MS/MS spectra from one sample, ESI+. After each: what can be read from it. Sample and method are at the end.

{"id": "F1", "parentMz": 794.6053, "m_z": [146.982, 184.074, 185.076, 341.313, 353.292, 605.553, 606.555, 607.559, 608.565, 794.609], "ab": [4, 100, 7, 4, 4, 33, 99, 27, 7, 8], "ion": ["", "", "", "", "", "C39H73O4+", "", "", "", "precursor"]}
-> Tentative composition C46H85NO7P+. The call may need more than this one scan. (p = 0.66). RT = 561 s

{"id": "F2", "parentMz": 716.5176, "m_z": [115.112, 117.090, 184.074, 185.072, 231.194, 237.077, 282.281, 339.289, 355.076, 378.282], "ab": [16, 4, 100, 4, 4, 5, 15, 11, 4, 4], "ion": ["C7H15O+", "", "", "", "C13H27O3+", "C12H13O5+", "C18H36NO+", "C21H39O3+", "", ""]}
-> Tentative composition C39H75NO8P+. (p = 0.66). RT = 608 s

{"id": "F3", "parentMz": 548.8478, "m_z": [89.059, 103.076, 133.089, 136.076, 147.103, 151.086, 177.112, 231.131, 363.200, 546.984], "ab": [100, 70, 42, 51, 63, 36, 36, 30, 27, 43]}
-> Fragments with one fitting formula: 89.059 C4H9O2+. No formula scored well. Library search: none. RT = 294 s

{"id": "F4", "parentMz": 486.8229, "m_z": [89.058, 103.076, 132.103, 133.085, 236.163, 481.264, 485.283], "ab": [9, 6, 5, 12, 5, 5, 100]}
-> Fragments with one fitting formula: 132.103 C6H14NO2+, 89.058 C4H9O2+. No formula scored well. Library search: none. RT = 281 s

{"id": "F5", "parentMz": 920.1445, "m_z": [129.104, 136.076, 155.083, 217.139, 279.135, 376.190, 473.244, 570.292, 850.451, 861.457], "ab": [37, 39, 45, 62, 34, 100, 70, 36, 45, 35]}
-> No formula scored well. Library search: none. RT = 268 s

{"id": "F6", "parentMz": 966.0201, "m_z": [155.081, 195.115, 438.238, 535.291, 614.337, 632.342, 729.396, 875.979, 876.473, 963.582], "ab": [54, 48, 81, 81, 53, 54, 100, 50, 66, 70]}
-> No formula scored well. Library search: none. RT = 270 s

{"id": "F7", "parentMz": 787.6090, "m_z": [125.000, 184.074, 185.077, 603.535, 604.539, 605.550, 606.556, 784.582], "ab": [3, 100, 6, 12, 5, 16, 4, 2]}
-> Ion formula C44H85NO8P+; adduct and structure open. Likely class: Glycerophospholipids. The selected precursor is its M+1 isotope peak. (p = 0.92). RT = 475 s

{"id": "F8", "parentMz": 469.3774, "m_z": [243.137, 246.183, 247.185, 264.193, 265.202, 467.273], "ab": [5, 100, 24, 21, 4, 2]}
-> Tentative composition C28H50N2NaO2+. (p = 0.86). RT = 382 s

{"id": "F9", "parentMz": 295.2274, "m_z": [81.034, 93.070, 95.049, 105.070, 107.085, 119.085, 133.101, 151.111, 165.127, 277.217], "ab": [98, 70, 52, 53, 44, 41, 60, 100, 88, 64], "ion": ["C5H5O+", "C7H9+", "C6H7O+", "C8H9+", "C8H11+", "C9H11+", "C10H13+", "C10H15O+", "C11H17O+", "C18H29O2+ (loss of H2O)"]}
-> Likely the lipid FA 18:3;O (C18H30O3, [M+H]+). (p = 0.70). RT = 408 s

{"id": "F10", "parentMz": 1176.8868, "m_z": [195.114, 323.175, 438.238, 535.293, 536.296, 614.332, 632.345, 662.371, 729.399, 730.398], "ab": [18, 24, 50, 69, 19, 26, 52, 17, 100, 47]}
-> No formula scored well. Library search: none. RT = 271 s

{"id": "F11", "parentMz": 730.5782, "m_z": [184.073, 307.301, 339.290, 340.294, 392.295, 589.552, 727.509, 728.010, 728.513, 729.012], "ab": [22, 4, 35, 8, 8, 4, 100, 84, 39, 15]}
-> Ion formula C41H81NO7P+; adduct and structure open. Some main peaks are unassigned, so the spectrum may be mixed. RT = 608 s

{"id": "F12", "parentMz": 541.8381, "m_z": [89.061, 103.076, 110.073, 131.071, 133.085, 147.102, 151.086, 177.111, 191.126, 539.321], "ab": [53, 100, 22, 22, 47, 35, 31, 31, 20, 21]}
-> Fragments with one fitting formula: 89.061 C4H9O2+. No formula scored well. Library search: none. RT = 285 s

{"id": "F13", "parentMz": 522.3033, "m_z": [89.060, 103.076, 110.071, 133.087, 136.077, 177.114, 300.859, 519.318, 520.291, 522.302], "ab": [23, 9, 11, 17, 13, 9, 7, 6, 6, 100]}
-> Fragments with one fitting formula: 89.060 C4H9O2+. No formula scored well. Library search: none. RT = 276 s

{"id": "F14", "parentMz": 257.2610, "m_z": [81.071, 85.102, 95.087, 155.145, 212.202, 213.206, 257.261], "ab": [3, 4, 3, 17, 100, 11, 5], "ion": ["", "", "", "", "C13H26NO+ (loss of C2H7N)", "", "precursor"]}
-> Likely N-[3-(dimethylamino)propyl]decanamide, CCCCCCCCCC(=O)NCCCN(C)C (C15H32N2O, [M+H]+). (p = 0.79). RT = 278 s.
Possible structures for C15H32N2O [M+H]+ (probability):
- N-[3-(dimethylamino)propyl]decanamide, CCCCCCCCCC(=O)NCCCN(C)C 0.79
- none of these 0.21

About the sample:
Organism or sample type: Homo sapiens
Acquired on: maXis
Preparation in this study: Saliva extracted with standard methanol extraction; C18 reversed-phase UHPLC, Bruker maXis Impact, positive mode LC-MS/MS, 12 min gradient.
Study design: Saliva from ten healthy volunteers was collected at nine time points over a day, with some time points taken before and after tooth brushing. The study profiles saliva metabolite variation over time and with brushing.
Time: time point 2
Treatment: after tooth brushing
Extract: methanol
Material: saliva
Dataset: SEED - Saliva Metabolomics
